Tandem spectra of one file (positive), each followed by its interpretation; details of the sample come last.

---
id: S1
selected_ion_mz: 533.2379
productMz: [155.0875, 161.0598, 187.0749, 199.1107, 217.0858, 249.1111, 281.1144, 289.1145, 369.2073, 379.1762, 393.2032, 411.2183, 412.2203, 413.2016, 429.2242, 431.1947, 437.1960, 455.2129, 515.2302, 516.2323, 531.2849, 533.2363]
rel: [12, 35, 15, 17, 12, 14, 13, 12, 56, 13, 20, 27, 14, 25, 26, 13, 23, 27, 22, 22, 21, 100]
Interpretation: Best ion formula, uncertain: C28H37O10+. This scan alone may not settle the call. It comes off at 269 s.

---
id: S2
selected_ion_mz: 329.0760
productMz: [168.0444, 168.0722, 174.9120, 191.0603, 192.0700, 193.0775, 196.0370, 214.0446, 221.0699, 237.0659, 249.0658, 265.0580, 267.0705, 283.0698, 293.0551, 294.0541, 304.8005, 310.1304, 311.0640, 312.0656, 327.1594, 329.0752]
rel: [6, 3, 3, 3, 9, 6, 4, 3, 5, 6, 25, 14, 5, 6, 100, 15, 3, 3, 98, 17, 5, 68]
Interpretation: Neutral losses: H2O to 311.0640, 2 H2O to 293.0551, CH2O2 + H2O to 265.0580. Likely formula C16H12N2O6 ([M+H]+, ion C16H13N2O6+). This scan alone may not settle the call. Estimated probability 0.71. It comes off at 101 s.

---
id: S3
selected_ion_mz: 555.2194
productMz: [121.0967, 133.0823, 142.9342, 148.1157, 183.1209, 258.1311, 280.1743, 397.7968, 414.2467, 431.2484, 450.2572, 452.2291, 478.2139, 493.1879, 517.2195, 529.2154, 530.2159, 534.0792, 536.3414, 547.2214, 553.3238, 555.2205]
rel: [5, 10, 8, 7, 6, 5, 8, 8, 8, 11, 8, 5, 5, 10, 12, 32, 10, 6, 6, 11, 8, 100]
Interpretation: Small ions: 121.0967 C4H13N2O2+. It comes off at 269 s.

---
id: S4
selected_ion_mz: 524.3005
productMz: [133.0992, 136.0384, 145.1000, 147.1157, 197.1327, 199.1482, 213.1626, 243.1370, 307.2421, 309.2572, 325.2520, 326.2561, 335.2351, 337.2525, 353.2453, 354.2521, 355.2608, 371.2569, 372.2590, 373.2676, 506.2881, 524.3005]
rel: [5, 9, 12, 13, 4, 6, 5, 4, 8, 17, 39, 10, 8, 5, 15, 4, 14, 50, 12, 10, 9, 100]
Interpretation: Neutral losses: H2O to 506.2881. Best ion formula, uncertain: C31H42NO6+. This scan alone may not settle the call. Estimated probability 0.65. It comes off at 315 s.

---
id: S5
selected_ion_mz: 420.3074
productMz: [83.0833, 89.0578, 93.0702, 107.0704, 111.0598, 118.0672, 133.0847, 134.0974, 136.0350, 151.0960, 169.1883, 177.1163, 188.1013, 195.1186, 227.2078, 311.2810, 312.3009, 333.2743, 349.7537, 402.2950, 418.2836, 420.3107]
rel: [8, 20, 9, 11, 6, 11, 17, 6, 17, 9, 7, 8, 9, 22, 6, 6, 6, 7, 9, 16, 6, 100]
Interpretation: Neutral losses: H2O to 402.2950. The ion is C25H42NO4+. This scan alone may not settle the call. It comes off at 476 s.

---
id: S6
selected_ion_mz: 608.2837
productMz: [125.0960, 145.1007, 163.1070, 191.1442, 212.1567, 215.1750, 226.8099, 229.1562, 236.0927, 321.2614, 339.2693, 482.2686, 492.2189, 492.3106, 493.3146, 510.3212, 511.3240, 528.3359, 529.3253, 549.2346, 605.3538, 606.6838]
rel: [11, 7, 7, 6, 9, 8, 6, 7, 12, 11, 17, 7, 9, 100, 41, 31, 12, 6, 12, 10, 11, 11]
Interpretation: Peaks explained: 339.2693 C21H39OS+, 321.2614 C17H37O5+, 236.0927 C9H18NO4S+, 229.1562 C16H21O+, 145.1007 C11H13+, 125.0960 C8H13O+. Best ion formula, uncertain: C29H47NNaO9S+. Estimated probability 0.77. It comes off at 280 s.

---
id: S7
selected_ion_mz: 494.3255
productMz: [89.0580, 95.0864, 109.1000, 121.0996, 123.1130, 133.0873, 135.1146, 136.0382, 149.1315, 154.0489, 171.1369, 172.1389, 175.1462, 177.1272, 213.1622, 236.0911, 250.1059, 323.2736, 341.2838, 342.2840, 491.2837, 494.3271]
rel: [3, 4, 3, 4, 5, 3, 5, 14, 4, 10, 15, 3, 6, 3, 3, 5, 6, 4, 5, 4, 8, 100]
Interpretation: Small ions: 154.0489 C7H8NO3+, 149.1315 C11H17+, 121.0996 C9H13+. It comes off at 304 s.

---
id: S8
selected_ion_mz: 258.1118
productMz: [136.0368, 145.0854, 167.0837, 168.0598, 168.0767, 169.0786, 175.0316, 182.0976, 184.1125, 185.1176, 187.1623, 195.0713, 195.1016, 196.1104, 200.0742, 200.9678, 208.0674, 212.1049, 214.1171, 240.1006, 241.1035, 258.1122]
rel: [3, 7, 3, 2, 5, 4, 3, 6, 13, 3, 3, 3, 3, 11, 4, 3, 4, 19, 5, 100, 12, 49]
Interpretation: Neutral losses: H2O to 240.1006, CH2O2 to 212.1049. Likely formula C15H15NO3 ([M+H]+, ion C15H16NO3+). This scan alone may not settle the call. Estimated probability 0.75. It comes off at 134 s.

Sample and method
Sample origin: Homo sapiens
Mass spectrometer: maXis
Preparation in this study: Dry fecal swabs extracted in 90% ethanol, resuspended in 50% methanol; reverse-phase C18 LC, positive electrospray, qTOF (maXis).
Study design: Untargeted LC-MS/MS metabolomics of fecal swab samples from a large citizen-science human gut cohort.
Clinical group: unhealthy (not otherwise specified)
Extract: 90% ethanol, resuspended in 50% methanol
Material: feces
Title: AmericanGut3K dataset
